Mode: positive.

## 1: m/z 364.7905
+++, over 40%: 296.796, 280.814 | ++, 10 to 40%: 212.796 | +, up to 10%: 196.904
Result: Likely inorganic or metal-containing ion. Confidence 0.65. It comes off at 643 s. Energy setting: 35.

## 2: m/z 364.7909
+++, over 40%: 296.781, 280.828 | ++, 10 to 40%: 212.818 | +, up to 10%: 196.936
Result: Likely inorganic or metal-containing ion. Confidence 0.65. It comes off at 647 s. Energy setting: 35.

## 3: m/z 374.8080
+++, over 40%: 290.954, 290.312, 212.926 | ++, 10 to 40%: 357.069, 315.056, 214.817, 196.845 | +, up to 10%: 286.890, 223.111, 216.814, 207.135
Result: Likely inorganic or metal-containing ion. A better scan would help confirm this. Confidence 0.78. It comes off at 663 s. Energy setting: 35.

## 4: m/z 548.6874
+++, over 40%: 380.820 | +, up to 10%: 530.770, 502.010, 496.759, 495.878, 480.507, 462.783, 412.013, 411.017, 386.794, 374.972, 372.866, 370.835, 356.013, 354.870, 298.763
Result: Likely inorganic or metal-containing ion. Confidence 0.65. It comes off at 663 s. Energy setting: 35.

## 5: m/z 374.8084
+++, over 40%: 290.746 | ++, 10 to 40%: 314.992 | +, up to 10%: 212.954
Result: Likely inorganic or metal-containing ion. Confidence 0.65. It comes off at 666 s. Energy setting: 35.

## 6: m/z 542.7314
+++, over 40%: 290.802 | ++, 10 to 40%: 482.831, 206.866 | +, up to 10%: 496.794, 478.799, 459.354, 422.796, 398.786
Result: Likely inorganic or metal-containing ion. A better scan would help confirm this. Confidence 0.78. It comes off at 667 s. Energy setting: 35.

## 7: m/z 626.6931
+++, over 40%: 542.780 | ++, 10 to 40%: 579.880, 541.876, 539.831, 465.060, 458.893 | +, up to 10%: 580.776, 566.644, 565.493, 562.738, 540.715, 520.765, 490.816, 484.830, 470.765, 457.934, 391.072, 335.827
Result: Likely inorganic or metal-containing ion. Confidence 0.65. It comes off at 667 s. Energy setting: 35.

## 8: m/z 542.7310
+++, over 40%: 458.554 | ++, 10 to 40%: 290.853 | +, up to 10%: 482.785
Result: Likely inorganic or metal-containing ion. Confidence 0.80. It comes off at 670 s. Energy setting: 35.

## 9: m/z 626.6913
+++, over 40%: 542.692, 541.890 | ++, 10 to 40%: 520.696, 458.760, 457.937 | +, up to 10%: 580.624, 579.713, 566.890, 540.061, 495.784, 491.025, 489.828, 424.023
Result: Likely inorganic or metal-containing ion. Confidence 0.65. It comes off at 670 s. Energy setting: 35.

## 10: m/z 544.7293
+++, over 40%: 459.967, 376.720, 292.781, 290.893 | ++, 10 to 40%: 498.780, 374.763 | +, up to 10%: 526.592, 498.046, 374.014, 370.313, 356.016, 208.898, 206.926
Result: Likely inorganic or metal-containing ion. Confidence 0.65. It comes off at 687 s. Energy setting: 35.

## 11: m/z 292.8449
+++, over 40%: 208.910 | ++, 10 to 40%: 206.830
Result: Likely inorganic or metal-containing ion. A better scan would help confirm this. Confidence 0.78. It comes off at 688 s. Energy setting: 35.

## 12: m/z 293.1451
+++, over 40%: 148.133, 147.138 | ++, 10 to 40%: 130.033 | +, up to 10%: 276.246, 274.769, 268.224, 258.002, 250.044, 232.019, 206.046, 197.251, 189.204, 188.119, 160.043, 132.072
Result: Fragments with one fitting formula: 147.138 C8H19O2+. Formula candidates: C10H21N4O6+ 0.14. It comes off at 720 s. Energy setting: 35.

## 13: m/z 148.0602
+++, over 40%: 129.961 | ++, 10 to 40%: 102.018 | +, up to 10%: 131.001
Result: Mass differences fit C2H6O to 102.018. Ion formula probably C5H10NO4+. Some main peaks are unassigned, so the spectrum may be mixed. It comes off at 725 s. Energy setting: 35.

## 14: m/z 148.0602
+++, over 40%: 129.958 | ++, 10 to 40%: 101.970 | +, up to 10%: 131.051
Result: Ion formula probably C5H10NO4+. Some main peaks are unassigned, so the spectrum may be mixed. It comes off at 730 s. Energy setting: 35.

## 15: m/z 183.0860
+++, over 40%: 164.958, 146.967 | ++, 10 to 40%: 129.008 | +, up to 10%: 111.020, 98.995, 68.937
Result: Ion formula C6H15O6+; adduct and structure open. A better scan would help confirm this. Some main peaks are unassigned, so the spectrum may be mixed. It comes off at 732 s. Energy setting: 35.

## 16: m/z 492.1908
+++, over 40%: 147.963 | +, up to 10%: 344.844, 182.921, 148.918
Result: Not annotated. It comes off at 733 s. Energy setting: 35.

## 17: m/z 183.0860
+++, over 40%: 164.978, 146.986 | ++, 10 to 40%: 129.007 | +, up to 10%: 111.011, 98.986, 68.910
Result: Ion formula C6H15O6+; adduct and structure open. A better scan would help confirm this. Some main peaks are unassigned, so the spectrum may be mixed. It comes off at 740 s. Energy setting: 35.

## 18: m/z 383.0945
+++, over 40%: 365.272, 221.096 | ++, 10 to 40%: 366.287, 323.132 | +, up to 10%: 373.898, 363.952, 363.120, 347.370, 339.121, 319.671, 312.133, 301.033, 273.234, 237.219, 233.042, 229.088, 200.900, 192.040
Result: Ion formula probably C12H24KO11+. This ion alone may not settle the call. Some main peaks are unassigned, so the spectrum may be mixed. It comes off at 759 s. Energy setting: 35.

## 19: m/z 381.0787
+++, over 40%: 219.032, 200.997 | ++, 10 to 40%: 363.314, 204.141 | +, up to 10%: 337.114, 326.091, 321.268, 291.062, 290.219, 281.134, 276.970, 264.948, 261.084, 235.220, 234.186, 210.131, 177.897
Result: Formula candidates: C13H21N2O7S2+ 0.14. It comes off at 764 s. Energy setting: 35.

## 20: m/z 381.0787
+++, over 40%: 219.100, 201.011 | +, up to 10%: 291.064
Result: Likely inorganic or metal-containing ion. A better scan would help confirm this. Confidence 0.78. It comes off at 792 s. Energy setting: 35.

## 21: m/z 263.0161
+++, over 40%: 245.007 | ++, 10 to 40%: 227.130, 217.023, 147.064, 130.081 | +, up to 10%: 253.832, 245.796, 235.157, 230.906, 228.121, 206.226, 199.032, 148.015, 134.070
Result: Mass differences fit H2O to 245.007. Formula candidates: C7H12KO8+ 0.15. It comes off at 809 s. Energy setting: 35.

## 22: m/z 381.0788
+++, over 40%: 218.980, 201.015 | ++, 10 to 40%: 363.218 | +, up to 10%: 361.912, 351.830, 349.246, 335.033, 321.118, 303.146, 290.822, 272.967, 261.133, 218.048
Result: Mass differences fit C6H12O6 to 201.015. Formula candidates: C13H21N2O7S2+ 0.15. It comes off at 823 s. Energy setting: 35.

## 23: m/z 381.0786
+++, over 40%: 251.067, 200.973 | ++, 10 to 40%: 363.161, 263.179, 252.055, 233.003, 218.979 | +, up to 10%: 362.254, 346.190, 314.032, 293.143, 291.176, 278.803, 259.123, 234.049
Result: Formula candidates: C13H23N2O5P2S+ 0.29. It comes off at 846 s. Energy setting: 35.

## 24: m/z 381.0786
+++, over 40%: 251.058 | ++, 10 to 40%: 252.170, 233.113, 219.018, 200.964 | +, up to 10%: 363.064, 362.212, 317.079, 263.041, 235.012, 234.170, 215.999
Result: Formula candidates: C13H21N2O7S2+ 0.41. It comes off at 855 s. Energy setting: 35.

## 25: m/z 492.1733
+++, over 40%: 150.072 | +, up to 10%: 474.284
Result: [M+H]+ of C24H24F3N3O5; best candidate, uncertain: CCn1cc(C(=O)O)c(=O)c2cc(F)c(N3CCN(c4ccccc4OC)CC3)c(OC(F)F)c21. A better scan would help confirm this. Confidence 0.54. It comes off at 862 s. Energy setting: 35.
Possible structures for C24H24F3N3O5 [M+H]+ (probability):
CCn1cc(C(=O)O)c(=O)c2cc(F)c(N3CCN(c4ccccc4OC)CC3)c(OC(F)F)c21: 0.54
not listed: 0.46

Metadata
Listed for the study as a whole: Petroselinum crispum, blank sample
Mass spectrometer: LTQ-FT (Thermo Fisher Scientific)
This injection: cultivar: Paramount; treatment: cultivation shelf grown; organism: Petroselinum crispum
Project: LC-MS analysis of parsley
